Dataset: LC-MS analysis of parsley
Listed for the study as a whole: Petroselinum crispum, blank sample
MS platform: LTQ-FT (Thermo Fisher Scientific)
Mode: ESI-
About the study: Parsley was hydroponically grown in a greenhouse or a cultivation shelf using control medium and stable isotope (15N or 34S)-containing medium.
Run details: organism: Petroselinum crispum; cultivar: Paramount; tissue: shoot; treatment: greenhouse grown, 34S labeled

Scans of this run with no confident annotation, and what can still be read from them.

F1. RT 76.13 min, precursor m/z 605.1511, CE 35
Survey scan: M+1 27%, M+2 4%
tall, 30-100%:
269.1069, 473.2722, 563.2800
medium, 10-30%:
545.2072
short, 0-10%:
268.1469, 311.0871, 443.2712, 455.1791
The ion is C28H29O15-. A better scan would help confirm this. Much of the strong signal is not assigned to this ion.

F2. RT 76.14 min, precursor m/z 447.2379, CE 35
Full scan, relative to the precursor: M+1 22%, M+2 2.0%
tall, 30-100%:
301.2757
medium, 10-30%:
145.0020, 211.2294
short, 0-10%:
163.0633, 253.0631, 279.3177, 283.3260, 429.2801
Ion formula probably C25H35O7-. A better scan would help confirm this. Much of the strong signal is not assigned to this ion.

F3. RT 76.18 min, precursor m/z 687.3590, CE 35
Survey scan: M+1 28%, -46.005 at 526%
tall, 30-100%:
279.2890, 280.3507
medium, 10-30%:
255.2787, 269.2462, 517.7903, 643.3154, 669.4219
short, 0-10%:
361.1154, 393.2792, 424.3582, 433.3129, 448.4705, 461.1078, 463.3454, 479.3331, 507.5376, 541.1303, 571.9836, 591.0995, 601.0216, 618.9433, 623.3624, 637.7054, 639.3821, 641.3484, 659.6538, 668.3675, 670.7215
Ion formula probably C34H55O14-. Much of the strong signal is not assigned to this ion.

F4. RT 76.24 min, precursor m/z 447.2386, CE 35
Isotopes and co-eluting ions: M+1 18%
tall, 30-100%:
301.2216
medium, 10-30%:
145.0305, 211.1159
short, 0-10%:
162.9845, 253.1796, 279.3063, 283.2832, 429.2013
Ion formula probably C25H35O7-. A better scan would help confirm this.

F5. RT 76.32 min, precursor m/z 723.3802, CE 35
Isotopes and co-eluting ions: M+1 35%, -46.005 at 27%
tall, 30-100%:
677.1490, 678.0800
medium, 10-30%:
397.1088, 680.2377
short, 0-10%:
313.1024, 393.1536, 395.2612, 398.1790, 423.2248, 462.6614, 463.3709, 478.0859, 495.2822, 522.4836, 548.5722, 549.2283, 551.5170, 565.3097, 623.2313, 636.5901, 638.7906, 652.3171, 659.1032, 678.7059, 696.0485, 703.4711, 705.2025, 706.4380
Ion formula probably C34H59O16-. Much of the strong signal is not assigned to this ion.

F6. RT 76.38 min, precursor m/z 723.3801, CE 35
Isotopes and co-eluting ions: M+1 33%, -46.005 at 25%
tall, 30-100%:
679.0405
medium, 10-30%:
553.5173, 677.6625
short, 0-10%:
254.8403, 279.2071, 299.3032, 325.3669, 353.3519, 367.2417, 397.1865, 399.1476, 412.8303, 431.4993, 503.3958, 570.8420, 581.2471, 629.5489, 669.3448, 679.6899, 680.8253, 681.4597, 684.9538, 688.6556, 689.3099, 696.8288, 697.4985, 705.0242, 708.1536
Ion formula probably C34H59O16-. Much of the strong signal is not assigned to this ion.

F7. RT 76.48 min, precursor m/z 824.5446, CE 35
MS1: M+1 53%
tall, 30-100%:
764.4865 [C42H71NO9P- (loss of C3H8O)]
short, 0-10%:
277.2777, 279.2591, 728.1998, 778.4591
Ion formula probably C45H79NO10P-.

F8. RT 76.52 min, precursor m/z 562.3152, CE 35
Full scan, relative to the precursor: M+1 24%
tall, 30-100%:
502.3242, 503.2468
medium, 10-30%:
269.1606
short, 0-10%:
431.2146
Ion formula probably C27H49NO9P-. A better scan would help confirm this. Much of the strong signal is not assigned to this ion.

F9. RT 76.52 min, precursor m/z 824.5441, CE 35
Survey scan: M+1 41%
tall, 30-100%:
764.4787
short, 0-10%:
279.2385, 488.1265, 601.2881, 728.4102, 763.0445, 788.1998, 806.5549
Ion formula probably C45H79NO10P-. Much of the strong signal is not assigned to this ion.

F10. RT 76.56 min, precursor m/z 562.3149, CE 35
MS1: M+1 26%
tall, 30-100%:
502.2930 [C25H45NO7P- (loss of C2H4O2)]
medium, 10-30%:
269.1856, 503.3130 [C26H48O7P- (loss of CHNO2)]
short, 0-10%:
431.1832
Ion formula probably C27H49NO9P-.

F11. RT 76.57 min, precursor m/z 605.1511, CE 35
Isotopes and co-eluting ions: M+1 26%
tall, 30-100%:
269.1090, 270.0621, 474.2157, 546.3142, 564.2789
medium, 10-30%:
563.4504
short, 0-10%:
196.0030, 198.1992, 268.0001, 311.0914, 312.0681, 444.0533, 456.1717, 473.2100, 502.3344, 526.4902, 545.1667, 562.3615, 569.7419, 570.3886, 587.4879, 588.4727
Ion formula probably C28H29O15-. A better scan would help confirm this. Much of the strong signal is not assigned to this ion.

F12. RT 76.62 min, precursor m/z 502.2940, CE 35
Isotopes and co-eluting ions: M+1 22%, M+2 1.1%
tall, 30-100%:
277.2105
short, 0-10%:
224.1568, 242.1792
Ion formula probably C25H45NO7P-. This ion alone may not settle the call.

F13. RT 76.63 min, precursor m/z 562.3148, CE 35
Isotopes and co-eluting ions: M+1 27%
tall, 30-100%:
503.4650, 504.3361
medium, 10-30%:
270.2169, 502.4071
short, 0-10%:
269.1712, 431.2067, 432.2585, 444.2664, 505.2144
Ion formula probably C27H49NO9P-. A better scan would help confirm this. Much of the strong signal is not assigned to this ion.

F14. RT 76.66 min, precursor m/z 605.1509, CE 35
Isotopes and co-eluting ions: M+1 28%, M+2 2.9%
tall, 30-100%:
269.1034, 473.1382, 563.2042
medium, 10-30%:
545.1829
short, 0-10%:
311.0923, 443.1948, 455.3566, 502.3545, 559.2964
Ion formula probably C28H29O15-. A better scan would help confirm this. Much of the strong signal is not assigned to this ion.

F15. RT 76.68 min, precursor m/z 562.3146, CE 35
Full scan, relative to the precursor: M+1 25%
tall, 30-100%:
503.3167 [C26H48O7P- (loss of CHNO2)], 504.2875 [C25H45O8P-•]
medium, 10-30%:
270.0562, 502.3340
short, 0-10%:
269.0616, 432.2863, 443.7986, 505.2598
Ion formula probably C27H49NO9P-. A better scan would help confirm this.

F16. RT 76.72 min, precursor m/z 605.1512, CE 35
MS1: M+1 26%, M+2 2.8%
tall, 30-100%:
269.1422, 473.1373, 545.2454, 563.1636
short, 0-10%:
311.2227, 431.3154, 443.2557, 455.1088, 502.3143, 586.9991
Ion formula probably C28H29O15-. A better scan would help confirm this. Much of the strong signal is not assigned to this ion.

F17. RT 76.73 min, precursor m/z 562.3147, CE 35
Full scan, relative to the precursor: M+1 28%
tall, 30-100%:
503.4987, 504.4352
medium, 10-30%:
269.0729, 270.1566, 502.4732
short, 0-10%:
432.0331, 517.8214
Ion formula probably C27H49NO9P-. Much of the strong signal is not assigned to this ion.

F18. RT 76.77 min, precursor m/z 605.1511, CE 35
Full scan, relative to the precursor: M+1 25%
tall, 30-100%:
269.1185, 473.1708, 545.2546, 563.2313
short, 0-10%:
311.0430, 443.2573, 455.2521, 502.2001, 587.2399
Ion formula probably C28H29O15-. A better scan would help confirm this. Much of the strong signal is not assigned to this ion.

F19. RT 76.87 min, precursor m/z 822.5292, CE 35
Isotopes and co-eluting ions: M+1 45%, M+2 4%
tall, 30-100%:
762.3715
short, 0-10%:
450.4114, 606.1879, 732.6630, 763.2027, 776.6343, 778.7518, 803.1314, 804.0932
Ion formula probably C45H77NO10P-. Much of the strong signal is not assigned to this ion.
